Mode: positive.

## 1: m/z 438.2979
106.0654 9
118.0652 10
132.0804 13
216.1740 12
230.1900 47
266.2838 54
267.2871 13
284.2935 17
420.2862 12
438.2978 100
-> C21H45NO6P+; most likely C21H44NO6P as [M+H]+. No structure assigned. (p = 0.76). Retention time: 633 s.
Annotated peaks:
106.0654 = C7H8N+
118.0652 = C8H8N+
266.2838 = C18H36N+ (loss of C3H9O6P)
284.2935 = C18H38NO+ (loss of C3H7O5P)
420.2862 = C21H43NO5P+ (loss of H2O)
438.2978 = precursor

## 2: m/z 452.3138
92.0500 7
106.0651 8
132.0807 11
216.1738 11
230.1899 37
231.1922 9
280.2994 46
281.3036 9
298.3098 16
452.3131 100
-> Best ion formula, uncertain: C22H47NO6P+. A better scan would help confirm this. (p = 0.74). Retention time: 698 s.
Annotated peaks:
92.0500 = C6H6N+
106.0651 = C7H8N+
280.2994 = C19H38N+ (loss of C3H9O6P)
298.3098 = C19H40NO+ (loss of C3H7O5P)
452.3131 = precursor

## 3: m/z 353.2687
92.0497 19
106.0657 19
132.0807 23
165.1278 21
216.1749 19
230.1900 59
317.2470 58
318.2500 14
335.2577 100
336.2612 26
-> Best ion formula, uncertain: C21H37O4+. Much of the strong signal is not assigned to this ion. Retention time: 698 s.

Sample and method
Organism or sample type: Lamellodysidea (sponge)
Extract: dichloromethane-methanol (1:1)
Method: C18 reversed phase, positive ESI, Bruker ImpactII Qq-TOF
Material: frozen sponge tissue
Setting: Solomon Islands
Project: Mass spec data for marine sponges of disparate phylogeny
Tags: Marine sponge, Natural products
